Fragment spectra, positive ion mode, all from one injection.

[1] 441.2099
[439.228 30]
[255.121 45]
[251.125 27] C12H20NaO4+
[237.145 22] C12H22NaO3+
[237.110 56]
[209.077 31]
[197.077 21]
[195.099 40]
[193.083 22]
[181.083 69]
[179.067 31]
[177.088 25]
[123.042 100]
[121.062 32]
ID: Likely formula C20H34O9 ([M+Na]+, ion C20H34NaO9+). This scan alone may not settle the call. Confidence 0.80. Retention 9.6 min.

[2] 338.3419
[338.341 62] precursor
[149.132 64] C11H17+
[135.116 100] C10H15+
[128.107 49] C7H14NO+
[121.101 63] C9H13+
[114.091 66] C6H12NO+
[111.080 58] C7H11O+
[109.101 69] C8H13+
[107.086 53] C8H11+
[100.076 68] C5H10NO+
[97.101 83] C7H13+
[97.066 54] C6H9O+
[95.086 91] C7H11+
[83.086 88] C6H11+
ID: Likely formula C22H43NO ([M+H]+, ion C22H44NO+). Class: Fatty Acyls. Confidence 0.95. Retention 9.7 min.

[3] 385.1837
[295.153 13]
[256.124 16]
[255.121 100]
[237.109 29]
[197.077 24]
[195.099 19]
[183.062 38]
[181.085 40]
[179.067 34]
[164.078 13]
[137.057 23]
[125.021 13] C4H6NaO3+
[123.041 69]
[121.063 35]
ID: Best ion formula, uncertain: C17H30NaO8+. Confidence 0.60. Retention 10.0 min.

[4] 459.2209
[459.226 25] precursor
[329.157 34]
[269.134 52] C12H22NaO5+
[255.119 82]
[237.108 27]
[209.079 21]
[197.080 40]
[195.102 28]
[183.061 48]
[181.084 55]
[138.062 26]
[137.057 54]
[123.042 100]
[121.063 24]
ID: Best ion formula, uncertain: C20H36NaO10+. Another ion of the same compound would help confirm this. Confidence 0.71. Retention 10.0 min.

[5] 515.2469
[325.164 24]
[255.119 43]
[253.140 21] C12H22NaO4+
[253.103 24]
[237.110 62]
[235.130 24]
[209.078 46]
[197.077 40]
[195.100 48]
[183.066 23]
[181.084 37]
[137.057 45]
[123.042 100]
[121.063 23]
ID: Best ion formula, uncertain: C23H40NaO11+. This scan alone may not settle the call. Confidence 0.51. Retention 10.0 min.

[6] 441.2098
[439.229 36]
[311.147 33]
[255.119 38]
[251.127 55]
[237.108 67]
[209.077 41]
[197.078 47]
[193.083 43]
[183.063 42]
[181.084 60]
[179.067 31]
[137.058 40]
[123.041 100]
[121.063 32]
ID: Likely formula C20H34O9 ([M+Na]+, ion C20H34NaO9+). This scan alone may not settle the call. Confidence 0.80. Retention 10.1 min.

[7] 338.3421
[149.131 37] C11H17+
[135.117 79] C10H15+
[128.107 39] C7H14NO+
[121.101 86] C9H13+
[114.093 41] C6H12NO+
[111.080 47] C7H11O+
[107.087 58] C8H11+
[100.076 56] C5H10NO+
[97.102 100] C7H13+
[97.065 40] C6H9O+
[95.086 67] C7H11+
[83.086 67] C6H11+
[81.070 49] C6H9+
[69.071 46] C5H9+
ID: Likely formula C22H43NO ([M+H]+, ion C22H44NO+). Class: Fatty Acyls. Confidence 0.94. Retention 10.2 min.

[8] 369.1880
[369.187 38] precursor
[255.118 44]
[237.108 98]
[235.128 34]
[223.093 49]
[209.080 49]
[183.063 67]
[181.083 67]
[179.104 51] C9H16NaO2+
[179.067 43]
[177.090 40]
[137.058 35]
[123.042 100]
[121.062 44]
ID: Best ion formula, uncertain: C17H30NaO7+. Another ion of the same compound would help confirm this. Confidence 0.62. Retention 10.3 min.

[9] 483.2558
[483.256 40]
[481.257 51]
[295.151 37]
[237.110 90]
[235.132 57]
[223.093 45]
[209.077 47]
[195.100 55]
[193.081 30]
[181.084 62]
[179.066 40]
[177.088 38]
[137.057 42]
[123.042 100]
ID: Best ion formula, uncertain: C23H40NaO9+. This scan alone may not settle the call. Confidence 0.72. Retention 10.3 min.

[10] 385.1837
[255.119 100]
[237.108 19]
[223.095 13]
[197.079 28]
[195.098 14]
[193.084 18]
[183.062 62]
[181.083 36]
[179.103 22] C9H16NaO2+
[179.067 14]
[138.067 15]
[137.059 29]
[123.041 51]
[121.062 32]
ID: Best ion formula, uncertain: C17H30NaO8+. Confidence 0.60. Retention 10.5 min.

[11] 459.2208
[457.246 23]
[329.158 27]
[269.136 39] C12H22NaO5+
[255.120 82]
[237.110 32]
[211.093 24] C9H16NaO4+
[197.079 60]
[183.062 58]
[181.083 43]
[179.068 32]
[165.053 27]
[137.057 69]
[123.042 100]
[121.063 30]
ID: Best ion formula, uncertain: C20H36NaO10+. Another ion of the same compound would help confirm this. Confidence 0.82. Retention 10.5 min.

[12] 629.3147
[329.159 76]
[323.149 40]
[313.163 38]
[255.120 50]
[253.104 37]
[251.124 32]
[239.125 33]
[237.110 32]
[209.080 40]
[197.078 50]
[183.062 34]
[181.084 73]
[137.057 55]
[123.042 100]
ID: Ranked ion formulas (unconfirmed): C29H50NaO13+ (100% of fragment height). Retention 10.5 min.

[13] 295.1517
[295.150 18]
[293.174 23]
[293.135 27]
[238.113 10]
[237.110 100]
[235.131 12]
[235.093 18] C11H16NaO4+ (loss of C3H8O)
[223.092 10]
[221.118 10] C13H17O3+ (loss of CH7NaO2)
[195.099 15]
[181.084 18]
[180.072 13]
[179.067 70]
[123.041 14]
ID: Best ion formula, uncertain: C14H24NaO5+. Confidence 0.80. Retention 10.6 min.
Candidates for C14H24O5 [M+Na]+, with the chance of each: 1,2-bis[(4S)-2,2-dimethyl-1,3-dioxolan-4-yl]but-3-en-2-ol, C=CC(O)(CC1COC(C)(C)O1)C1COC(C)(C)O1 0.16 | none of these 0.84

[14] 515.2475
[513.264 26]
[267.117 28]
[255.120 56]
[251.126 31]
[237.109 48]
[211.093 24] C9H16NaO4+
[209.079 25]
[197.078 47]
[195.098 40]
[193.083 22]
[183.064 33]
[181.083 65]
[137.058 47]
[123.042 100]
ID: Best ion formula, uncertain: C23H40NaO11+. This scan alone may not settle the call. Confidence 0.52. Retention 10.6 min.

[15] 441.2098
[439.229 28]
[255.120 60]
[251.126 36]
[237.145 35] C12H22NaO3+
[237.109 59]
[209.078 28]
[197.076 36]
[193.083 28]
[183.064 45]
[181.084 47]
[179.069 29]
[137.057 36]
[123.042 100]
[121.062 30]
ID: Likely formula C20H34O9 ([M+Na]+, ion C20H34NaO9+). This scan alone may not settle the call. Confidence 0.81. Retention 10.6 min.

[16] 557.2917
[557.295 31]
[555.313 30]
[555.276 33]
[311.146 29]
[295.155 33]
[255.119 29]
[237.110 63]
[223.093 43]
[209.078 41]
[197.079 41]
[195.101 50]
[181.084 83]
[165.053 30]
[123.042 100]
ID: Ranked ion formulas (unconfirmed): C26H46NaO11+ (95% of fragment height). Retention 10.6 min.

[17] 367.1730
[367.172 38] precursor
[365.225 24]
[365.194 30]
[309.169 28]
[307.151 33] C15H24NaO5+ (loss of C2H4O2)
[237.108 100]
[223.092 36]
[209.079 66]
[193.085 36]
[183.063 44]
[181.083 45]
[179.103 33]
[179.069 47]
[123.042 82]
ID: Likely formula C17H28O7 ([M+Na]+, ion C17H28NaO7+). This scan alone may not settle the call. Confidence 0.77. Retention 10.6 min.

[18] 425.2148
[423.233 53]
[295.150 62]
[237.109 100]
[235.129 45]
[223.093 59]
[221.115 28] C11H18NaO3+
[209.078 43]
[195.098 61]
[193.084 28]
[183.061 31]
[181.084 69]
[179.069 38]
[177.088 31]
[123.042 94]
ID: Likely formula C20H34O8 ([M+Na]+, ion C20H34NaO8+). Confidence 0.89. Retention 10.7 min.

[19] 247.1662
[165.113 16] C8H13N4+ (loss of C4H6N2)
[148.089 21]
[124.087 100] C6H10N3+
[107.063 3]
ID: Best ion formula, uncertain: C12H19N6+. Confidence 0.74. Retention 10.7 min.

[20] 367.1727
[367.173 39] precursor
[365.196 30]
[309.164 24]
[307.148 29]
[237.110 100]
[223.094 25]
[209.077 55]
[193.084 28]
[183.065 25]
[181.084 39]
[179.104 33] C9H16NaO2+
[179.068 45]
[165.052 31]
[123.042 68]
ID: Likely formula C17H28O7 ([M+Na]+, ion C17H28NaO7+). This scan alone may not settle the call. Confidence 0.76. Retention 10.8 min.

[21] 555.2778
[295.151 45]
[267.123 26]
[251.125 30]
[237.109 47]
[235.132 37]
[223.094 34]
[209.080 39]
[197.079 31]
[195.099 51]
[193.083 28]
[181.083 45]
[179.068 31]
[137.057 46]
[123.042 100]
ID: Ranked ion formulas (unconfirmed): C26H44NaO11+ (96% of fragment height). Retention 10.8 min.

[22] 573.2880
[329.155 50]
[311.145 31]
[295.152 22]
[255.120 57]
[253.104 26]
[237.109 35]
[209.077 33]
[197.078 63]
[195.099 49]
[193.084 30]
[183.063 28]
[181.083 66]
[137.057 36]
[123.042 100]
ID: Ranked ion formulas (unconfirmed): C26H46NaO12+ (96% of fragment height). Retention 10.8 min.

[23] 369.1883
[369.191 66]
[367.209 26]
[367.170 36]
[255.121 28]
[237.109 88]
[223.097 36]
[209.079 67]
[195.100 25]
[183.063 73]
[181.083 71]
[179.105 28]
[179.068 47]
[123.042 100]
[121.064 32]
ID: Best ion formula, uncertain: C19H29O7+. This scan alone may not settle the call. Some main peaks are unassigned, so the spectrum may be mixed. Retention 10.8 min.

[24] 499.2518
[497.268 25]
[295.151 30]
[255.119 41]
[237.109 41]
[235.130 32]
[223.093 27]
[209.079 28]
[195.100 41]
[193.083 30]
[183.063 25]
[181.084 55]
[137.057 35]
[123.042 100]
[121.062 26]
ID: Ranked ion formulas (unconfirmed): C23H40NaO10+ (96% of fragment height). Retention 10.9 min.

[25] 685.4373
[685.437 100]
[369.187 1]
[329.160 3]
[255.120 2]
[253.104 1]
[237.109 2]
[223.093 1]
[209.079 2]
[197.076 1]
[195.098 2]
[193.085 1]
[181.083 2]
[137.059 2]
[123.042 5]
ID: Ion formula C42H63NaO4P+; adduct and structure open. Another ion of the same compound would help confirm this. Retention 11.0 min.

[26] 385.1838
[295.152 13]
[255.120 100]
[253.141 13] C12H22NaO4+
[237.109 30]
[225.075 15] C9H14NaO5+
[209.077 14]
[197.077 19]
[183.062 46]
[181.083 36]
[179.067 13]
[138.065 14]
[137.057 25]
[123.042 76]
[121.062 41]
ID: Best ion formula, uncertain: C17H30NaO8+. Confidence 0.60. Retention 11.0 min.

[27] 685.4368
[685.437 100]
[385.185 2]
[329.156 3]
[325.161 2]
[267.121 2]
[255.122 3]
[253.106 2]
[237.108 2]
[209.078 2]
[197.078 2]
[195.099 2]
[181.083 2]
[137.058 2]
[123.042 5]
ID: Ion formula C42H63NaO4P+; adduct and structure open. Another ion of the same compound would help confirm this. Retention 11.0 min.

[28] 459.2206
[457.244 26]
[329.158 39]
[269.135 60] C12H22NaO5+
[255.120 100]
[237.110 31]
[197.078 34]
[195.100 32]
[193.082 24]
[183.063 55]
[181.083 53]
[179.068 33]
[165.051 36]
[137.058 52]
[123.042 100]
ID: Best ion formula, uncertain: C20H36NaO10+. Another ion of the same compound would help confirm this. Confidence 0.60. Retention 11.0 min.

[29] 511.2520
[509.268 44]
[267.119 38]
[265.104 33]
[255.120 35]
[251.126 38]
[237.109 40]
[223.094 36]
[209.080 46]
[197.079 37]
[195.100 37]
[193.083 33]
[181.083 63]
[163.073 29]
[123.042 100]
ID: Best ion formula, uncertain: C22H35N6O8+. The call may need more than this one scan. Confidence 0.61. Retention 11.0 min.
Candidates for C22H34N6O8 [M+H]+, with the chance of each: CC(NC(=O)C1CCCN1C(=O)CNC(=O)C1CC(O)CN1C(=O)C1CCCN1C(=O)CN)C(=O)O 0.39 | none of these 0.61

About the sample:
Sample origin: Ceratotherium simum simum
MS platform: maXis
Preparation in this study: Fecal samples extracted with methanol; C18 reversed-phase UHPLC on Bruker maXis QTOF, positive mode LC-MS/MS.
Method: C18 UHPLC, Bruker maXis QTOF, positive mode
Material: feces
Extract: methanol
Study: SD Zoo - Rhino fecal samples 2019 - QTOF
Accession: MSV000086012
